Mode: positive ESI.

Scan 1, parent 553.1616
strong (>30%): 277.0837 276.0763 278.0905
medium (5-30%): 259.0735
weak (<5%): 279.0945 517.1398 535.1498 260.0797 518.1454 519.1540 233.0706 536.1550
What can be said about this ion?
Tentative composition C32H21N6O4+. (p = 0.61).
Annotated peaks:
  278.0905 = C14H10N6O+•
  277.0837 = C14H9N6O+
  276.0763 = C16H10N3O2+
  259.0735 = C16H9N3O+•

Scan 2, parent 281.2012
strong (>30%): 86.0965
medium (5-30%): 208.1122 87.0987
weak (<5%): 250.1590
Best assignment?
Likely imipramine, CN(C)CCCN1c2ccccc2CCc2ccccc21 or a close isomer (C19H24N2, [M+H]+). Class: Benzazepines. (p = 0.83).
Annotated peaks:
  208.1122 = C15H14N+ loss of C4H11N
  86.0965 = C5H12N+
Chance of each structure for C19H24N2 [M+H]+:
  imipramine, CN(C)CCCN1c2ccccc2CCc2ccccc21: 48%
  CNCC(C)CN1c2ccccc2CCc2ccccc21: 6%
  none of these: 46%

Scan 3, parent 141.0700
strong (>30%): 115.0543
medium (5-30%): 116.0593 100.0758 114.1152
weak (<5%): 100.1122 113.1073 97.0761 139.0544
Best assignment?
Tentative composition C11H9+. The call may need more than this one scan. (p = 0.83).
Annotated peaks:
  115.0543 = C9H7+ loss of C2H2
